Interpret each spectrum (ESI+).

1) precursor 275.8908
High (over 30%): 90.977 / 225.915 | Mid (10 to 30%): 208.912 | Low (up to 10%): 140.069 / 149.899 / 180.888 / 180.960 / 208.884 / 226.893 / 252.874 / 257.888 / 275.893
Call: Reads as inorganic or metal-containing ion. Confidence 0.80. Eluted at 0.5 min.

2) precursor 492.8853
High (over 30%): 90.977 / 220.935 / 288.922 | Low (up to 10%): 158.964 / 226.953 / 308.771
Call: Reads as inorganic or metal-containing ion. Confidence 0.80. Eluted at 0.6 min.

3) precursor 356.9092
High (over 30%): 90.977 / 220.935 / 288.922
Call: Reads as inorganic or metal-containing ion. A better scan would help confirm this. Confidence 0.51. Eluted at 0.6 min.

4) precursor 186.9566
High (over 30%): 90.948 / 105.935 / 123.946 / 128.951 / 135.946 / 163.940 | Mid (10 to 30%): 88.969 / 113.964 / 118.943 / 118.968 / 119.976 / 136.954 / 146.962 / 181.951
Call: Reads as inorganic or metal-containing ion. Confidence 0.80. Eluted at 0.6 min.

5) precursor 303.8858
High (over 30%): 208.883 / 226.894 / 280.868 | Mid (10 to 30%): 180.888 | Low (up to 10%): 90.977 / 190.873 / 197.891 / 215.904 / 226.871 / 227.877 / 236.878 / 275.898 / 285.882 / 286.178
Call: Reads as inorganic or metal-containing ion. Confidence 0.80. Eluted at 0.6 min.

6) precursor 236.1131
High (over 30%): 126.055 [C6H8NO2+ loss of C3H10O4] / 138.055 [C7H8NO2+ loss of C2H10O4] / 144.066 [C6H10NO3+ loss of C3H8O3] | Mid (10 to 30%): 84.045 [C4H6NO+ loss of C5H12O5] / 96.045 [C5H6NO+ loss of C4H12O5] / 98.061 [C5H8NO+ loss of C4H10O5] / 168.066 [C8H10NO3+ loss of CH8O3] / 186.076 [C8H12NO4+ loss of CH6O2] / 204.087 [C8H14NO5+ loss of CH4O] | Low (up to 10%): 97.029 [C5H5O2+ loss of C4H13NO4] / 109.029 / 127.039 / 186.112 / 204.123
Call: Likely Methyl 2-acetamido-2-deoxy-glucopyranoside, COC1OC(CO)C(O)C(O)C1NC(C)=O or a close isomer (C9H17NO6, [M+H]+). Likely class: Organooxygen compounds. Confidence 0.78. Eluted at 0.6 min.

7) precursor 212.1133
High (over 30%): 85.029 [C4H5O2+ loss of C3H13NO4] / 91.040 [C3H7O3+ loss of C4H11NO3] / 97.029 [C5H5O2+ loss of C2H13NO4] / 127.039 [C6H7O3+ loss of CH11NO3] / 145.050 [C6H9O4+ loss of CH9NO2] / 163.060 [C6H11O5+ loss of CH7NO] | Low (up to 10%): 87.045 / 99.045 [C5H7O2+ loss of C2H11NO4] / 109.029 / 117.055 / 194.082
Call: Tentatively Methyl beta-galactoside, COC1OC(CO)C(O)C(O)C1O or a related isomer (C7H14O6, [M+NH4]+). Likely class: Organooxygen compounds. Confidence 0.51. Eluted at 0.6 min.
Candidates for C7H14O6 [M+NH4]+, with the chance of each: Methyl beta-galactoside, COC1OC(CO)C(O)C(O)C1O (51%); 1-(5-hydroxy-4-methoxy-1,3-dioxan-2-yl)ethane-1,2-diol, COC1OC(C(O)CO)OCC1O (11%); none of these (38%)

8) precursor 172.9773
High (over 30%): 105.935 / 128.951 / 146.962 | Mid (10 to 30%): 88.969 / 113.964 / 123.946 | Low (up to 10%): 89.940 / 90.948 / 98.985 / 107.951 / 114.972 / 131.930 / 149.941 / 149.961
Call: Reads as inorganic or metal-containing ion. Confidence 0.80. Eluted at 0.7 min.

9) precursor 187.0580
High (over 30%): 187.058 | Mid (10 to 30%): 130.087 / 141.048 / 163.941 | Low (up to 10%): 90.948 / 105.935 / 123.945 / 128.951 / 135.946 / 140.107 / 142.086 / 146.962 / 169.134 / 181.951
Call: Reads as inorganic or metal-containing ion. A better scan would help confirm this. Confidence 0.78. Eluted at 0.8 min.

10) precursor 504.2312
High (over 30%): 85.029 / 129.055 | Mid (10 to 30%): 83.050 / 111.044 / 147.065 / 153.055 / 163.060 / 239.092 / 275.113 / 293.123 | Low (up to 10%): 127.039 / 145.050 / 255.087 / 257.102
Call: By mass alone: 85.029 C4H5O2+, 83.050 C5H7O+. Tentative formulas, best first: C19H38NO14+ (score 0.35, explains 100%). Eluted at 0.8 min.

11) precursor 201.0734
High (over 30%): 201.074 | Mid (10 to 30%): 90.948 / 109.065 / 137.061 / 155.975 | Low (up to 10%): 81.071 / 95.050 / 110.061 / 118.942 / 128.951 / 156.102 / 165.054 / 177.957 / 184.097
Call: Reads as inorganic or metal-containing ion. A better scan would help confirm this. Confidence 0.78. Eluted at 0.8 min.

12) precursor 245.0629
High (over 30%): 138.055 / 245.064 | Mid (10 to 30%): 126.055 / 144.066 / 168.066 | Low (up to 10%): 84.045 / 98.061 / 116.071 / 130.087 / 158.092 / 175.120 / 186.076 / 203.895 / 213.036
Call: Unassigned. Eluted at 0.9 min.

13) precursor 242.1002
High (over 30%): 242.100 [C9H17NNaO5+ (precursor)] | Mid (10 to 30%): 201.074 [C7H14NaO5+ loss of C2H3N] | Low (up to 10%): 84.992 [C3HO3+ loss of C6H16NNaO2] / 108.131 / 124.076 [C7H10NO+ loss of C2H7NaO4] / 128.071 [C6H10NO2+ loss of C3H7NaO3] / 137.011 / 144.943 / 144.959 / 156.102 [C8H14NO2+ loss of CH3NaO3] / 168.102 [C9H14NO2+ loss of H3NaO3] / 182.117 / 224.129
Call: Ion formula probably C9H17NNaO5+. A better scan would help confirm this. Confidence 0.75. Eluted at 0.9 min.

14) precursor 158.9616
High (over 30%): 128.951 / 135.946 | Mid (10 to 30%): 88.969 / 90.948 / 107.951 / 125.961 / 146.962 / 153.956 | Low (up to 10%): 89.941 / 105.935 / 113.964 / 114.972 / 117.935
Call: Reads as inorganic or metal-containing ion. Confidence 0.80. Eluted at 0.9 min.

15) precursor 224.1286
High (over 30%): 123.044 [C7H7O2+ loss of C5H11NO] / 147.044 [C9H7O2+ loss of C3H11NO] / 165.055 [C9H9O3+ loss of C3H9N] / 224.128 [C12H18NO3+ (precursor)] | Mid (10 to 30%): 119.050 [C8H7O+ loss of C4H11NO2] | Low (up to 10%): 91.055 / 95.050 [C6H7O+ loss of C6H11NO2] / 132.045 / 155.975 / 164.071 [C9H10NO2+ loss of C3H8O] / 177.957 / 200.973 / 206.082 / 206.100
Call: Tentatively tyrosine betaine, C[N+](C)(C)C(Cc1ccc(O)cc1)C(=O)O (C12H18NO3, [M]+). Confidence 0.70. Eluted at 0.9 min.
Candidates for C12H18NO3 [M]+, with the chance of each: tyrosine betaine, C[N+](C)(C)C(Cc1ccc(O)cc1)C(=O)O (70%); none of these (30%)

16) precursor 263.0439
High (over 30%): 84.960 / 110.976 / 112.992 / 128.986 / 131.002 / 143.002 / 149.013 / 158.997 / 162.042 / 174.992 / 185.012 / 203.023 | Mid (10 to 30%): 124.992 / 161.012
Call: Neutral losses: C2H4O2 to 203.023, C5H8O4 to 131.002. Eluted at 0.9 min.

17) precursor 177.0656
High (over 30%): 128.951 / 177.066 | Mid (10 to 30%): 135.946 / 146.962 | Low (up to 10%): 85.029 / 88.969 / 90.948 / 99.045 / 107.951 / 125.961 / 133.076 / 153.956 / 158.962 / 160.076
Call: Neutral losses: CO2 to 133.076. By mass alone: 133.076 C8H9N2+, 99.045 C5H7O2+, 85.029 C4H5O2+. Eluted at 0.9 min.

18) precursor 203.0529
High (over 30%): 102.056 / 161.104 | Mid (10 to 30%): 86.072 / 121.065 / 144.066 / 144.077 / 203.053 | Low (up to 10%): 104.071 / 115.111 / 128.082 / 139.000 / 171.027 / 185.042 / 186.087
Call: Ion formula probably C6H12NaO6+. May be an in-source fragment. Much of the strong signal is not assigned to this ion. Eluted at 0.9 min.

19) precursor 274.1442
High (over 30%): 198.128 [C14H16N+ loss of C2H4O3] / 242.118 [C15H16NO2+ loss of CH4O] | Mid (10 to 30%): 182.096 [C13H12N+ loss of C3H8O3] / 186.128 [C13H16N+ loss of C3H4O3] / 214.123 [C14H16NO+ loss of C2H4O2] / 274.144 [C16H20NO3+ (precursor)] | Low (up to 10%): 100.076 [C5H10NO+ loss of C11H10O2] / 170.097 [C12H12N+ loss of C4H8O3] / 183.105 / 185.120 / 196.112 [C14H14N+ loss of C2H6O3] / 224.107 / 229.193 / 232.929
Call: Likely beta-ERYTHROIDINE, COC1C=CC2=CCN3CCC4=C(CC(=O)OC4)C23C1 (C16H19NO3, [M+H]+). Confidence 0.72. Eluted at 1.0 min.
Candidates for C16H19NO3 [M+H]+, with the chance of each: beta-ERYTHROIDINE, COC1C=CC2=CCN3CCC4=C(CC(=O)OC4)C23C1 (72%); none of these (28%)

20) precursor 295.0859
High (over 30%): 122.072 [C6H8N3+ loss of C6H7NO3S] / 123.079 [C6H9N3+•] / 295.087 [C12H15N4O3S+ (precursor)] | Low (up to 10%): 81.045 [C4H5N2+] / 120.082 / 126.056 / 195.078 / 277.058 / 277.119
Call: Likely formula C12H14N4O3S ([M+H]+, ion C12H15N4O3S+). Confidence 0.73. Eluted at 1.0 min.
Candidates for C12H14N4O3S [M+H]+, with the chance of each: Cc1ncc(Cn2c(C)c(CC(=O)O)sc2=O)c(N)n1 (in silico) (14%); Cc1ncc(C[n+]2csc(C(O)C(=O)[O-])c2C)c(N)n1 (in silico) (3%); none of these (83%)

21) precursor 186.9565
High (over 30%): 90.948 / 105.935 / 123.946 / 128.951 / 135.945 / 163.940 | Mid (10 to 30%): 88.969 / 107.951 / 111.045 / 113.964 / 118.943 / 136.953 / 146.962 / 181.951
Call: Reads as inorganic or metal-containing ion. Confidence 0.80. Eluted at 1.1 min.

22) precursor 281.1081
High (over 30%): 123.079 [C6H9N3+•] / 150.055 [C8H8NO2+ loss of C4H9N3S] / 281.108 [C12H17N4O2S+ (precursor)] | Mid (10 to 30%): 122.072 [C6H8N3+ loss of C6H9NO2S] / 126.092 [C7H12NO+ loss of C5H5N3OS] | Low (up to 10%): 81.045 [C4H5N2+] / 115.039 / 136.077 / 160.043 / 165.078 [C7H9N4O+ loss of C5H8OS] / 166.879 / 245.092 / 263.104 / 263.139
Call: Ion formula probably C12H17N4O2S+. A better scan would help confirm this. Confidence 0.68. Eluted at 1.1 min.
Candidates, with the chance of each: Cc1ncc(Cn2c(C)c(CCO)sc2=O)c(N)n1 as [M+H]+ (23%); Cc1ncc(C[n+]2csc(C(O)CO)c2C)c(N)n1 as [M]+ (6%); none of these (71%)

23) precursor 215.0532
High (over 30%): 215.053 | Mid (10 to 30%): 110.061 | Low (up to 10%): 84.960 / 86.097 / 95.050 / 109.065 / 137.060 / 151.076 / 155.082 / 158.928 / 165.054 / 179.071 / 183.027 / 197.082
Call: Neutral losses: CH4O to 183.027. By mass alone: 110.061 C6H8NO+. Eluted at 1.2 min.

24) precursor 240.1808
High (over 30%): 89.060 [C4H9O2+ loss of C6H17NO3] / 133.086 / 195.123 [C8H19O5+ loss of C2H7N] | Low (up to 10%): 107.071 / 149.061 / 151.097 [C6H15O4+ loss of C4H11NO] / 153.055 / 177.112 [C8H17O4+ loss of C2H9NO] / 194.118 / 222.150
Call: Likely 3,6,9,12-Tetraoxatetradecan-1-ol, CCOCCOCCOCCOCCO (C10H22O5, [M+NH4]+). Likely class: Organooxygen compounds. Confidence 0.73. Eluted at 1.3 min.
Candidates for C10H22O5 [M+NH4]+, with the chance of each: 3,6,9,12-Tetraoxatetradecan-1-ol, CCOCCOCCOCCOCCO (73%); none of these (27%)

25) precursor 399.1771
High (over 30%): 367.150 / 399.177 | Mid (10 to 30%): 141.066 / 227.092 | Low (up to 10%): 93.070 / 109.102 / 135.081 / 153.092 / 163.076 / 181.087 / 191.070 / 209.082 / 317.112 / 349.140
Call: By mass alone: 141.066 C6H9N2O2+, 109.102 C8H13+, 93.070 C7H9+. Tentative formulas, best first: C18H27N2O8+ (score 0.18, explains 90%). Eluted at 1.6 min.

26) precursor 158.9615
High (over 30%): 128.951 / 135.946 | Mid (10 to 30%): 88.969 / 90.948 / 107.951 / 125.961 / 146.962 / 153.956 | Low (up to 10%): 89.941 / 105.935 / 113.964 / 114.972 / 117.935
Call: Reads as inorganic or metal-containing ion. Confidence 0.80. Eluted at 1.7 min.

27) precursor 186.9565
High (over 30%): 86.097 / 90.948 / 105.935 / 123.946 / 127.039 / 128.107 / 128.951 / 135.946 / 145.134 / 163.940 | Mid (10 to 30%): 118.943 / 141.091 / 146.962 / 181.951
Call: Reads as inorganic or metal-containing ion. Confidence 0.80. Eluted at 2.0 min.

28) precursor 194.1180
High (over 30%): 135.044 [C8H7O2+ loss of C3H9N] / 194.119 [C11H16NO2+ (precursor)] | Low (up to 10%): 107.050 [C7H7O+ loss of C4H9NO] / 124.051
Call: Ion formula probably C11H16NO2+. Confidence 0.79. Eluted at 2.1 min.

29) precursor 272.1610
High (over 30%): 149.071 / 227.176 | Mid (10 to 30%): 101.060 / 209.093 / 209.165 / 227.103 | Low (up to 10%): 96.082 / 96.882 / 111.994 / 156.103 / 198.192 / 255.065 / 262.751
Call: Neutral losses: C2H7N to 227.103. By mass alone: 96.082 C6H10N+. Eluted at 2.3 min.

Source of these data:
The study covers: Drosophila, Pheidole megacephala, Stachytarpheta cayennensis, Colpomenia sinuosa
Instrument: Q Exactive
Latitude and longitude as deposited: 21.63 N, 158.05 W
Material: seawater dissolved organic matter
Method: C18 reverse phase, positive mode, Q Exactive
Extract: methanol (100%)
Dataset: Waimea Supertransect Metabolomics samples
